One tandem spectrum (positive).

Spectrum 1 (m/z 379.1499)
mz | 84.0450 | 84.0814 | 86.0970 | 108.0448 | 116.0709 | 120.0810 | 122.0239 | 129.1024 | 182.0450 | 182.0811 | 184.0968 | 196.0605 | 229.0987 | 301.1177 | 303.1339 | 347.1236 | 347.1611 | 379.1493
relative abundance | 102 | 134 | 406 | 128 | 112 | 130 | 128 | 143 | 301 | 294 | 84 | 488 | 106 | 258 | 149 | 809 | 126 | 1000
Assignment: Best ion formula, uncertain: C18H23N2O7+. Estimated probability 0.56. Retention time: 4.4 min.
Annotated peaks: m/z 379.1493 precursor; m/z 347.1236 C17H19N2O6+; m/z 303.1339 C16H19N2O4+; m/z 301.1177 C16H17N2O4+; m/z 196.0605 C9H10NO4+; m/z 184.0968 C9H14NO3+; m/z 182.0811 C9H12NO3+; m/z 182.0450 C8H8NO4+; m/z 129.1024 C6H13N2O+; m/z 122.0239 C6H4NO2+; m/z 120.0810 C8H10N+; m/z 116.0709 C5H10NO2+; m/z 108.0448 C6H6NO+; m/z 86.0970 C5H12N+; m/z 84.0814 C5H10N+; m/z 84.0450 C4H6NO+

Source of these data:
Source given for the study: environmental samples
Mass spectrometer: Q Exactive
Method: positive mode
Extract: PPL solid-phase extraction
Material: seawater dissolved organic matter
Data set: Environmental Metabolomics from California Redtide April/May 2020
